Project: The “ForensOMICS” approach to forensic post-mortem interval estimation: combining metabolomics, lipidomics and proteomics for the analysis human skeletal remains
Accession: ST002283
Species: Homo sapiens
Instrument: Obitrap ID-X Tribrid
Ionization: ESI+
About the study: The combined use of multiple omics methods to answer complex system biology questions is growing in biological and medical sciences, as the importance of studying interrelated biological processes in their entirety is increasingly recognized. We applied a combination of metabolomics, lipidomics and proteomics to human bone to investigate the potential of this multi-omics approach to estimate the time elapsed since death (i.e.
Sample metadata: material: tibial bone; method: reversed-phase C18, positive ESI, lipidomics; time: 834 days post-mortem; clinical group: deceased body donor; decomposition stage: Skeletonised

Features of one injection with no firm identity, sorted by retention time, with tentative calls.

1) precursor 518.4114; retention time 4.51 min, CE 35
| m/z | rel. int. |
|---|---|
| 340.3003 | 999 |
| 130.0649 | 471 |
Formula candidates: C34H52N3O+ 0.11. Small ions: 130.0649 C9H8N+.

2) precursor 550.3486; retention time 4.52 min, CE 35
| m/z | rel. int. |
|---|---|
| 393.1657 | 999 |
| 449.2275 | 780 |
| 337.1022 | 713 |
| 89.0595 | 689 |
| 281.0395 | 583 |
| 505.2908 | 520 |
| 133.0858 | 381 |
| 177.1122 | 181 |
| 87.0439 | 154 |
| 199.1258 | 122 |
Ion formula probably C25H54NNaO8P+. Another ion of the same compound would help confirm this. The spectrum may be mixed.
Fragment ions: 505.2908: C23H47NaO8P+ loss of C2H7N | 449.2275: C19H39NaO8P+ | 393.1657: C15H31NaO8P+ | 337.1022: C11H23NaO8P+ | 281.0395: C7H15NaO8P+ | 177.1122: C8H17O4+ | 89.0595: C4H9O2+ | 87.0439: C4H7O2+

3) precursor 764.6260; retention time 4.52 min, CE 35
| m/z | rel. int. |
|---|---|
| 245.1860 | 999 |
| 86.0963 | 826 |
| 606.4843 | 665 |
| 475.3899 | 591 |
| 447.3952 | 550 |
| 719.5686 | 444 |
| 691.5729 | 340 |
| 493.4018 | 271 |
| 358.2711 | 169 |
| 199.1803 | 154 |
Precursor loses C2H7N to 719.5686. Small ions: 86.0963 C5H12N+.

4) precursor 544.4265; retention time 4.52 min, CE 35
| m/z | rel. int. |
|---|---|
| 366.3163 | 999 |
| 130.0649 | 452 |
Formula candidates: C36H54N3O+ 0.85. If C36H54N3O+: main product ions: 366.3163 C26H40N+, 130.0649 C9H8N+.

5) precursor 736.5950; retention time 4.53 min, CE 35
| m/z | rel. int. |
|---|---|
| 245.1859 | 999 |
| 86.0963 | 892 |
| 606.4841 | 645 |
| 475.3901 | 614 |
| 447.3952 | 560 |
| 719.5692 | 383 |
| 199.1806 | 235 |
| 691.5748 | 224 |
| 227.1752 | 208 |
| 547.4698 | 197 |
Precursor loses NH3 to 719.5692. Small ions: 86.0963 C5H12N+.

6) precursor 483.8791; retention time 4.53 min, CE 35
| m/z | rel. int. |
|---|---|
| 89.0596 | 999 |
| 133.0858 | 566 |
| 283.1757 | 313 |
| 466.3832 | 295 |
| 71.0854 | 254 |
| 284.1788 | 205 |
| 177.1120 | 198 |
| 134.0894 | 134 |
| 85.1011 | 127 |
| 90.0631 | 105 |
Small ions: 89.0596 C4H9O2+, 85.1011 C6H13+, 71.0854 C5H11+. The spectrum may be mixed.

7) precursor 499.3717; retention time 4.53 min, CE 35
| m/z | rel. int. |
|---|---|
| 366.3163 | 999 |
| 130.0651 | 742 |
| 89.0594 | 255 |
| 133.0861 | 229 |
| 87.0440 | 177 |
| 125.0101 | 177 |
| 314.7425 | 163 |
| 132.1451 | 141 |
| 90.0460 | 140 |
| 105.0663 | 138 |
Small ions: 130.0651 C9H8N+, 105.0663 C3H9N2O2+, 89.0594 C4H9O2+, 87.0440 C4H7O2+.

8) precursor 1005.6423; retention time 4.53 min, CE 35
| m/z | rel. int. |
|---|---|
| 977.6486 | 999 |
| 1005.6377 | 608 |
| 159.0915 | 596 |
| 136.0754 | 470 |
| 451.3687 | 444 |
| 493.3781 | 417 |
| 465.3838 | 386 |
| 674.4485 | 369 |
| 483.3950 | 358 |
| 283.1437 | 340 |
Precursor loses CO to 977.6486. Small ions: 159.0915 C10H11N2+, 136.0754 C8H10NO+.
